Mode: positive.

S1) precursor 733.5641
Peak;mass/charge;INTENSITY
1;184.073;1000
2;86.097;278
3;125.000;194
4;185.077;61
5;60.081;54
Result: By mass alone: 86.097 C5H12N+, 60.081 C3H10N+. No confident formula. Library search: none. tR 4.2 min.

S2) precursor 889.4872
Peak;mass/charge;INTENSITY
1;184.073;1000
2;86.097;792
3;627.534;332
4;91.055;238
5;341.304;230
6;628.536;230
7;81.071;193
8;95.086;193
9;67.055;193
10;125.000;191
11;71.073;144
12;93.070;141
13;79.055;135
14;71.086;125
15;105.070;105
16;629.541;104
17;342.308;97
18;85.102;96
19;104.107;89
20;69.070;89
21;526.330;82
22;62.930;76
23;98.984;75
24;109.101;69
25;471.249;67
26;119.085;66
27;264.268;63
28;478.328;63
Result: By mass alone: 119.085 C9H11+, 109.101 C8H13+, 105.070 C8H9+, 104.107 C5H14NO+, 95.086 C7H11+, 93.070 C7H9+, 91.055 C7H7+, 86.097 C5H12N+, 85.102 C6H13+, 81.071 C6H9+, 79.055 C6H7+, 71.086 C5H11+, 69.070 C5H9+, 67.055 C5H7+. Possible markers: 91.055 (benzyl or tropylium). No confident formula. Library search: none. tR 4.0 min.

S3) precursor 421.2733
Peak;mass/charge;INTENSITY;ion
1;183.042;1000;C5H12O5P+
2;98.984;756;H4O4P+
3;155.010;663;C3H8O5P+
4;57.071;101;C4H9+
5;184.073;93;
6;71.086;84;C5H11+
7;95.086;62;C7H11+
8;81.070;61;C6H9+
9;184.046;49;
10;85.101;44;C6H13+
11;57.034;43;C3H5O+
12;69.070;37;
13;67.055;35;
14;86.097;35;
15;70.092;32;
Result: Best ion formula, uncertain: C21H42O6P+. Estimated probability 0.58. tR 3.8 min.

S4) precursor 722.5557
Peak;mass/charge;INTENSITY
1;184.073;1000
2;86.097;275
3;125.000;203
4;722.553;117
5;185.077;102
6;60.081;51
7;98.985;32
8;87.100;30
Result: By mass alone: 86.097 C5H12N+, 60.081 C3H10N+. No confident formula. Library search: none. tR 3.8 min.

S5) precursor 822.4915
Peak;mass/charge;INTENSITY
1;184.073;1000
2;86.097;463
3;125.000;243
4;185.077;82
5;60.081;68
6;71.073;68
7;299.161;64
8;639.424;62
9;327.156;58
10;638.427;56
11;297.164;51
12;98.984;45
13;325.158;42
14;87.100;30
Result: By mass alone: 86.097 C5H12N+, 60.081 C3H10N+. No confident formula. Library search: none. tR 4.1 min.

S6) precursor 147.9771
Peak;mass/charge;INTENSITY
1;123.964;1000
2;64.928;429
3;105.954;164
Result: Likely inorganic or metal-containing ion. Estimated probability 0.80. tR 3.9 min.

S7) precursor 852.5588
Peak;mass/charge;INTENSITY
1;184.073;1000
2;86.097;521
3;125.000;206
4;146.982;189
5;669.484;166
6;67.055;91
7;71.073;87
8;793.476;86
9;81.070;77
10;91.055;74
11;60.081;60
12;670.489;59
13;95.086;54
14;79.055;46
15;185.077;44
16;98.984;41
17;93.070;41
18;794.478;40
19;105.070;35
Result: By mass alone: 95.086 C7H11+, 91.055 C7H7+, 86.097 C5H12N+, 81.070 C6H9+, 67.055 C5H7+, 60.081 C3H10N+. No confident formula. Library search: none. tR 3.8 min.

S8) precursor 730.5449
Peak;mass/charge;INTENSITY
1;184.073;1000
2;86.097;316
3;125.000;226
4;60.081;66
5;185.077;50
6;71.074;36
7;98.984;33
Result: By mass alone: 86.097 C5H12N+, 60.081 C3H10N+. No confident formula. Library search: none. tR 3.8 min.

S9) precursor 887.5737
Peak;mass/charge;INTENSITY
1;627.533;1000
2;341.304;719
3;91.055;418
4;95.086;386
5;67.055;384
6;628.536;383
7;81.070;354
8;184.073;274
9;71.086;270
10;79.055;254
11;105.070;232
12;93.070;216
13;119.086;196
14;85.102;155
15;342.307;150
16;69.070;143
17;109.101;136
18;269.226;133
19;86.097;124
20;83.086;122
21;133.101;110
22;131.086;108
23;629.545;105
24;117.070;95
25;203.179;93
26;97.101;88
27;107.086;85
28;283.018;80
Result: By mass alone: 133.101 C10H13+, 131.086 C10H11+, 119.086 C9H11+, 117.070 C9H9+, 109.101 C8H13+, 107.086 C8H11+, 105.070 C8H9+, 97.101 C7H13+, 95.086 C7H11+, 93.070 C7H9+, 91.055 C7H7+, 86.097 C5H12N+, 85.102 C6H13+, 83.086 C6H11+, 81.070 C6H9+, 79.055 C6H7+, 71.086 C5H11+, 69.070 C5H9+, 67.055 C5H7+. Possible markers: 91.055 (benzyl or tropylium). No confident formula. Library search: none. tR 3.8 min.

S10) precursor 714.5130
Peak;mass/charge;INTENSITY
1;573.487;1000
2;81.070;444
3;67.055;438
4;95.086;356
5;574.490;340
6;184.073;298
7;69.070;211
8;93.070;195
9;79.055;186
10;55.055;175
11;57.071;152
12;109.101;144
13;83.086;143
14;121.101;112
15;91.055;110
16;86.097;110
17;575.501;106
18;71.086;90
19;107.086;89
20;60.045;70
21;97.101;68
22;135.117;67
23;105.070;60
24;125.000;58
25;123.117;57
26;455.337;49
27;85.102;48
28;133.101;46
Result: Candidate ion formulas, none certain: C39H72NO10+ (score 0.54, explains 94%). Under C39H72NO10+: peaks explained: 575.501 C37H67O4+, 573.487 C37H65O4+, 455.337 C26H47O6+, 135.117 C10H15+, 133.101 C10H13+, 123.117 C9H15+, 121.101 C9H13+, 109.101 C8H13+, 107.086 C8H11+, 105.070 C8H9+, 97.101 C7H13+, 95.086 C7H11+, 93.070 C7H9+, 91.055 C7H7+, 86.097 C5H12N+, 85.102 C6H13+, 83.086 C6H11+, 81.070 C6H9+, 79.055 C6H7+, 71.086 C5H11+, 69.070 C5H9+, 67.055 C5H7+, 60.045 C2H6NO+, 57.071 C4H9+, 55.055 C4H7+. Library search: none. tR 3.8 min.

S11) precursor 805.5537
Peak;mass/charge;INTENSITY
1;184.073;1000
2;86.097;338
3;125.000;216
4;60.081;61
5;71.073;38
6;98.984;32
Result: Likely the lipid PC 38:7 (C46H78NO8P, [M+H]+). What was isolated is the M+1 isotope of that ion. Estimated probability 0.83. tR 4.0 min.

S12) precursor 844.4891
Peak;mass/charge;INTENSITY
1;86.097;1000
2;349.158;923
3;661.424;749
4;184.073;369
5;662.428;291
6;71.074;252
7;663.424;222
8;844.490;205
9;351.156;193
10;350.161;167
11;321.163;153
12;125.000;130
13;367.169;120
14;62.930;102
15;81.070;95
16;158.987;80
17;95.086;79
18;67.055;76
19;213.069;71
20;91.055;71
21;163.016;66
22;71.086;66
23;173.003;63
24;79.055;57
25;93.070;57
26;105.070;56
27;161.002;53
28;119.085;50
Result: By mass alone: 105.070 C8H9+, 95.086 C7H11+, 93.070 C7H9+, 91.055 C7H7+, 86.097 C5H12N+, 81.070 C6H9+, 79.055 C6H7+, 71.086 C5H11+, 67.055 C5H7+. No confident formula. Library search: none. tR 4.0 min.

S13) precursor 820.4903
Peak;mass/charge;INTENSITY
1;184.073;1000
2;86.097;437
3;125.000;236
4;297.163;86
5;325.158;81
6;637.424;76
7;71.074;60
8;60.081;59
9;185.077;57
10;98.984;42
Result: By mass alone: 86.097 C5H12N+, 60.081 C3H10N+. No confident formula. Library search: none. tR 4.1 min.

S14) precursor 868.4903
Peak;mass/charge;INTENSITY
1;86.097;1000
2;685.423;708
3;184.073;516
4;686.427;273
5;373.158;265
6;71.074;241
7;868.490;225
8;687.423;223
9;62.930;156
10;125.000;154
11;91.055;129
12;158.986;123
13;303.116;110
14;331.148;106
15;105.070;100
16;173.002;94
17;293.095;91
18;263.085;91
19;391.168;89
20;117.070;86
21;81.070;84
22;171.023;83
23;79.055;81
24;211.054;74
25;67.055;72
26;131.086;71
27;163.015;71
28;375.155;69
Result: By mass alone: 131.086 C10H11+, 117.070 C9H9+, 105.070 C8H9+, 91.055 C7H7+, 86.097 C5H12N+, 81.070 C6H9+, 79.055 C6H7+, 67.055 C5H7+. No confident formula. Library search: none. tR 3.9 min.

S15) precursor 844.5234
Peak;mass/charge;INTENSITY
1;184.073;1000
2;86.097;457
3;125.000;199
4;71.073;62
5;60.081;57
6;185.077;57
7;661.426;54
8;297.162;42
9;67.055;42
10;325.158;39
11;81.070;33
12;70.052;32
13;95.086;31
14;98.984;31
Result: By mass alone: 86.097 C5H12N+, 60.081 C3H10N+. No confident formula. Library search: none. tR 3.9 min.

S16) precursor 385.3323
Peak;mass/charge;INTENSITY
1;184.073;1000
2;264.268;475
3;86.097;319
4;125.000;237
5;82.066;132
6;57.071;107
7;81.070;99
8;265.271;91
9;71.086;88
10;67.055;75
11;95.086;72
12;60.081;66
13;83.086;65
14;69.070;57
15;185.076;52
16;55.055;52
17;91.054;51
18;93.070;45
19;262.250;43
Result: By mass alone: 95.086 C7H11+, 91.054 C7H7+, 86.097 C5H12N+, 83.086 C6H11+, 82.066 C5H8N+, 81.070 C6H9+, 71.086 C5H11+, 69.070 C5H9+, 67.055 C5H7+, 60.081 C3H10N+, 57.071 C4H9+, 55.055 C4H7+. No confident formula. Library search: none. tR 3.8 min.

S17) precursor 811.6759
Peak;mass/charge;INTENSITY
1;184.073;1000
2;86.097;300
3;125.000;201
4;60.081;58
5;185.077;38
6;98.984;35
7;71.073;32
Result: By mass alone: 86.097 C5H12N+, 60.081 C3H10N+. No confident formula. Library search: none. tR 3.8 min.

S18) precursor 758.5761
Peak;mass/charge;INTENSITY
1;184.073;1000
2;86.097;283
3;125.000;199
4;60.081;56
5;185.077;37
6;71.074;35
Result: By mass alone: 86.097 C5H12N+, 60.081 C3H10N+. No confident formula. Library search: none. tR 3.8 min.

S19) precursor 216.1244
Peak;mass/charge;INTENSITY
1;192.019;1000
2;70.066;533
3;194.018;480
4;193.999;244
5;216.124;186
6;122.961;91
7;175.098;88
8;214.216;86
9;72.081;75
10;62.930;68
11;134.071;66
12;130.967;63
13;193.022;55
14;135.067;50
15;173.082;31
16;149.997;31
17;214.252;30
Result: Best ion formula, uncertain: C10H18NO4+. A better scan would help confirm this. Some main peaks are unassigned, so the spectrum may be mixed. tR 4.3 min.

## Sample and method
Mass spectrometer: Q Exactive Plus
Preparation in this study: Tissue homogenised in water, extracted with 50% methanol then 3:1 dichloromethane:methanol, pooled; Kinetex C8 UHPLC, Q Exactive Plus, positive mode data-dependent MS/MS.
Run type: pooled QC
Method: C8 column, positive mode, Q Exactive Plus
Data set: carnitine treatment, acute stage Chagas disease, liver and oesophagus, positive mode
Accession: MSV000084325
